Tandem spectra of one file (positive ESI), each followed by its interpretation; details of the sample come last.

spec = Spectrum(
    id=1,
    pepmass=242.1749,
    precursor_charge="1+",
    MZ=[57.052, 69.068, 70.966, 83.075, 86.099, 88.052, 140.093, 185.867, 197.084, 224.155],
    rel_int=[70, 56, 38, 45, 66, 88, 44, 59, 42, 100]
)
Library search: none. No formula scored well. RT = 3246 s

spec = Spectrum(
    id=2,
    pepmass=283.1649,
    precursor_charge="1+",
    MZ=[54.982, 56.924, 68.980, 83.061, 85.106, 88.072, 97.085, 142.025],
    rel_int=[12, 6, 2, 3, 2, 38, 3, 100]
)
Ion formula probably C14H23N2O4+. A better scan would help confirm this. (p = 0.73). RT = 3259 s.
Chance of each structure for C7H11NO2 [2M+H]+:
1-morpholin-4-ylprop-2-en-1-one, C=CC(=O)N1CCOCC1 0.24
something else 0.76

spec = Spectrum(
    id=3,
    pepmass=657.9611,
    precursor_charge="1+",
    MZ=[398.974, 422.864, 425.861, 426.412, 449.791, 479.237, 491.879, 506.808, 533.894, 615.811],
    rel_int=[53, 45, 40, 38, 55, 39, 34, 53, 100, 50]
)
Likely inorganic or metal-containing ion. (p = 0.65). RT = 3268 s

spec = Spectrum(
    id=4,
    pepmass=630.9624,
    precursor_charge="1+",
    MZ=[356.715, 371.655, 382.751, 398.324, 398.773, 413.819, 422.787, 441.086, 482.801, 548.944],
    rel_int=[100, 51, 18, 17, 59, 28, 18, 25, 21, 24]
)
Likely inorganic or metal-containing ion. (p = 0.65). RT = 3250 s

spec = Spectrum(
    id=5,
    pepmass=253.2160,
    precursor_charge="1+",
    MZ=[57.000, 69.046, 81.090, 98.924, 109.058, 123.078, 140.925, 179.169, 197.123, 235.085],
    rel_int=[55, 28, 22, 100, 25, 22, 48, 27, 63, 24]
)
Ion formula probably C16H29O2+. A better scan would help confirm this. Some main peaks are unassigned, so the spectrum may be mixed. RT = 3270 s

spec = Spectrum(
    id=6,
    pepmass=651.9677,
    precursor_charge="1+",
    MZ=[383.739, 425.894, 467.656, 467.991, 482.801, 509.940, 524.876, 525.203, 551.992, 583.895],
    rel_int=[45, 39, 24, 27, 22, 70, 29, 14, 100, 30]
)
Likely inorganic or metal-containing ion. (p = 0.65). RT = 3236 s

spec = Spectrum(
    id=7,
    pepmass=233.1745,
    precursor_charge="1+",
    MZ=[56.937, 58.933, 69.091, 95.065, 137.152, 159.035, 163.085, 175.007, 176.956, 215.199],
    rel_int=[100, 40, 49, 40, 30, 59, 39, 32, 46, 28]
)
Ion formula probably C12H25O4+. A better scan would help confirm this. Some main peaks are unassigned, so the spectrum may be mixed. RT = 3258 s

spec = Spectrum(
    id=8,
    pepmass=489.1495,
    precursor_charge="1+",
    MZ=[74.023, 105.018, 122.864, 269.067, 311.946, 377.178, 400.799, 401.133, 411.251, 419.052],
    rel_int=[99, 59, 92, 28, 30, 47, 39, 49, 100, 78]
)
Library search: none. No formula scored well. RT = 3252 s

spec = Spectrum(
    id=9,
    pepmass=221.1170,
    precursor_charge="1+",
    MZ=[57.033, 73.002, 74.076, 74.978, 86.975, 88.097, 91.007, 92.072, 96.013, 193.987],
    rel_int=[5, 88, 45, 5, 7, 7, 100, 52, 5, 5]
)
Ion formula probably C13H17O3+. A better scan would help confirm this. Some main peaks are unassigned, so the spectrum may be mixed. RT = 3253 s

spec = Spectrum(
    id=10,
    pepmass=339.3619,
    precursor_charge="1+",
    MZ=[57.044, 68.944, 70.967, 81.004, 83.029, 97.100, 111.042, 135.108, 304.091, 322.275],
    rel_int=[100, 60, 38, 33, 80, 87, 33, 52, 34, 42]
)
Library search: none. No formula scored well. RT = 3262 s

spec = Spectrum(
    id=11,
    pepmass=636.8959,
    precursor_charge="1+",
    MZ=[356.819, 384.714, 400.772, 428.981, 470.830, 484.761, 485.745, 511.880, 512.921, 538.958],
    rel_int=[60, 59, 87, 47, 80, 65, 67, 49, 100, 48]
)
Likely inorganic or metal-containing ion. (p = 0.65). RT = 3253 s

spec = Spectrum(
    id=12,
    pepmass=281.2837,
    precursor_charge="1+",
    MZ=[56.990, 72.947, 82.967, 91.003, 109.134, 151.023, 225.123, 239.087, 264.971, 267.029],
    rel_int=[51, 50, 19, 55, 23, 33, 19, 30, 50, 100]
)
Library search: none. No formula scored well. RT = 3252 s

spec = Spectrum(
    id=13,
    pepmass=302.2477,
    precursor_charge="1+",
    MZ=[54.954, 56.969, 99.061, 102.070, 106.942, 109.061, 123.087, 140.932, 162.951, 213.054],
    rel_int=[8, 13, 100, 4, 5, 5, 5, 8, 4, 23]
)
Ion formula probably C20H32NO+. Some main peaks are unassigned, so the spectrum may be mixed. RT = 3242 s

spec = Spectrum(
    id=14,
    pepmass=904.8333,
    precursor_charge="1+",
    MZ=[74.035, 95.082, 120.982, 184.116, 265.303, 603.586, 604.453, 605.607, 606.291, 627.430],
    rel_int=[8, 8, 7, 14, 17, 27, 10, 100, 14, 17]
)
Ion formula probably C57H110NO6+. Class: Glycerolipids. (p = 0.81). RT = 3273 s

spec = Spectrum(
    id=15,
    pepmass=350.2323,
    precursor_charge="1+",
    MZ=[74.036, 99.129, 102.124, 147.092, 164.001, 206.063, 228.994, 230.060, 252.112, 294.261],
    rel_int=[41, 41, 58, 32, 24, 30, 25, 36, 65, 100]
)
Ion formula probably C20H32NO4+. Some main peaks are unassigned, so the spectrum may be mixed. RT = 3259 s

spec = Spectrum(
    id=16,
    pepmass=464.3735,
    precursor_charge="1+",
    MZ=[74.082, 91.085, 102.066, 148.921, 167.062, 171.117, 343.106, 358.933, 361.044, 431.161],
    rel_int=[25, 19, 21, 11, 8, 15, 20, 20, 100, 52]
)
Ion formula probably C28H50NO4+. Some main peaks are unassigned, so the spectrum may be mixed. RT = 3270 s

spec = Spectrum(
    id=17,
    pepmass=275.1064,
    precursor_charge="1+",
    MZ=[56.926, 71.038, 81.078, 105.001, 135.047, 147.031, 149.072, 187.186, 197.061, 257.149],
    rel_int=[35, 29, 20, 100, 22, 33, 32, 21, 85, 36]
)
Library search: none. No formula scored well. RT = 3235 s

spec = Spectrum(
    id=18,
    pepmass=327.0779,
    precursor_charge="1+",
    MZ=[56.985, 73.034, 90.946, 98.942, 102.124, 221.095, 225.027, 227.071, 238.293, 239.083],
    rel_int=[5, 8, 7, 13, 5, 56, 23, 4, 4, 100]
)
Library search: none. Tentative formulas, best first: C18H16O4P+, score 0.32. RT = 3272 s

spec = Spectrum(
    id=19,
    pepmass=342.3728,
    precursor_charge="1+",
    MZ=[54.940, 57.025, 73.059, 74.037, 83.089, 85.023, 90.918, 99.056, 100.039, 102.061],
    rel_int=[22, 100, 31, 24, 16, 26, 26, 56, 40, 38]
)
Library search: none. No formula scored well. RT = 3253 s

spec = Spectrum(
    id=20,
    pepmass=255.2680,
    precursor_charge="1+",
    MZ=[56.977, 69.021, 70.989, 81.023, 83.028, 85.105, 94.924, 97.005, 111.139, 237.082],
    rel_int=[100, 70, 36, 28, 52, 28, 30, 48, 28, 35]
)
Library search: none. No formula scored well. RT = 3257 s

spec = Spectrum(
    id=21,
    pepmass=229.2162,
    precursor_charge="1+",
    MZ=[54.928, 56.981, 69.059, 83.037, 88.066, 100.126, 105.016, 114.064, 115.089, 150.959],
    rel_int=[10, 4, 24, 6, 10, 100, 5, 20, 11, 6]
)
Ion formula probably C14H29O2+. RT = 3267 s

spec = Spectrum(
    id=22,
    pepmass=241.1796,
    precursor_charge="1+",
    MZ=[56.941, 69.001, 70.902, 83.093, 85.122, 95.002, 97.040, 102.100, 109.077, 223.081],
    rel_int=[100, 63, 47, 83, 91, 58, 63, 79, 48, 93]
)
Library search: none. No formula scored well. RT = 3252 s

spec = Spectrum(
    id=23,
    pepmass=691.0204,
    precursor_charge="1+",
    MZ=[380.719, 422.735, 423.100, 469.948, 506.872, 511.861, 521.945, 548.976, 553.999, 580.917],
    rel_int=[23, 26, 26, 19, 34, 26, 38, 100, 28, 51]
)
Likely inorganic or metal-containing ion. (p = 0.65). RT = 3265 s

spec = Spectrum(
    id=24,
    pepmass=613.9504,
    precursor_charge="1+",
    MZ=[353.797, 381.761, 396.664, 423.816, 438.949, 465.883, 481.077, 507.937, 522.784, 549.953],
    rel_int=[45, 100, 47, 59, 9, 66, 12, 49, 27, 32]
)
Likely inorganic or metal-containing ion. (p = 0.65). RT = 3244 s

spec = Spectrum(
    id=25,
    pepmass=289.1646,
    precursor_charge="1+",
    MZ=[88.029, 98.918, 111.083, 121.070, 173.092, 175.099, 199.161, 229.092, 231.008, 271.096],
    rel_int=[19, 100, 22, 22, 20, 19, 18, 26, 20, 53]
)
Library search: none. No formula scored well. RT = 3277 s

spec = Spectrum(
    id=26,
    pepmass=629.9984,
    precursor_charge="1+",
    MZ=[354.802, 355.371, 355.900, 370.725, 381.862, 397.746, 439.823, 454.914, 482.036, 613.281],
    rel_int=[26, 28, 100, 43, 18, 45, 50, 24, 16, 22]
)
Likely inorganic or metal-containing ion. (p = 0.65). RT = 3250 s

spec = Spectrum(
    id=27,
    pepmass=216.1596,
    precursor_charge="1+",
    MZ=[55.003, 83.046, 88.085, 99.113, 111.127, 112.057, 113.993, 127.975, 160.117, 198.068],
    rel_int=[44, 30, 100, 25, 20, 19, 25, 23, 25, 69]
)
Ion formula probably C11H22NO3+. Some main peaks are unassigned, so the spectrum may be mixed. RT = 3277 s

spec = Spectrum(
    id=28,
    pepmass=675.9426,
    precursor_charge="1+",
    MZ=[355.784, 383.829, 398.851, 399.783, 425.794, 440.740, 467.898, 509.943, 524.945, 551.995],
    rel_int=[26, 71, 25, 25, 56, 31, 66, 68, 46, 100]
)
Likely inorganic or metal-containing ion. (p = 0.65). RT = 3243 s

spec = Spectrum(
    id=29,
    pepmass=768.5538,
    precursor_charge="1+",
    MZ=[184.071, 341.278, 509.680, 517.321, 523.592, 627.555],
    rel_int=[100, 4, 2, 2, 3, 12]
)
The ion is C43H79NO8P+. RT = 3243 s

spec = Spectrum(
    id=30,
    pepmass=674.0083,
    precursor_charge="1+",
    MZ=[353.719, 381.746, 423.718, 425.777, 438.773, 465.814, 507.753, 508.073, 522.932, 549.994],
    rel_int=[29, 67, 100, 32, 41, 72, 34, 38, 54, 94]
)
Likely inorganic or metal-containing ion. (p = 0.65). RT = 3254 s

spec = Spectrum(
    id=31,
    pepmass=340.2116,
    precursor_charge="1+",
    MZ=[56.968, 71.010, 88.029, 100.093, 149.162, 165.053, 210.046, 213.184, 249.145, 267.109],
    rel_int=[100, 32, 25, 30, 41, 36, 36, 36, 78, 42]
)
Ion formula probably C18H30NO5+. RT = 3235 s

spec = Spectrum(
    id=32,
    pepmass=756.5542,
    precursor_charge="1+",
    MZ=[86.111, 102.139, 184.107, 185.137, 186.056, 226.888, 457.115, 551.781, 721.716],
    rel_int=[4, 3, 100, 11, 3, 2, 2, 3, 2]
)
Ion formula probably C40H80NNaO8P+. Another ion of the same compound would help confirm this. (p = 0.89). RT = 3235 s

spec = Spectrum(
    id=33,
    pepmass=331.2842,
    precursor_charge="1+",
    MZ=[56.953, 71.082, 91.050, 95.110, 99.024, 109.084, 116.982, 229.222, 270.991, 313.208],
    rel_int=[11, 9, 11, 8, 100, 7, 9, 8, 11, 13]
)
Ion formula probably C19H39O4+. A better scan would help confirm this. RT = 3276 s

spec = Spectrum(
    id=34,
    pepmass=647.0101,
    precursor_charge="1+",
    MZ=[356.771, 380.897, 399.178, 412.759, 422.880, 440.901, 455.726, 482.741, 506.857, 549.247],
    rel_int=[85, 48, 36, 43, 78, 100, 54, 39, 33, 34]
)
Likely inorganic or metal-containing ion. (p = 0.65). RT = 3281 s

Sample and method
Sample origin: Homo sapiens
Acquired on: Orbitrap Eclipse
Run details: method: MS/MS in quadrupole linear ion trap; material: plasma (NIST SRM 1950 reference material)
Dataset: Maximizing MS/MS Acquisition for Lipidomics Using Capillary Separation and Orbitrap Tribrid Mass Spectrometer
Tags: lipidomics, nanoLC, tribrid instrument
Repository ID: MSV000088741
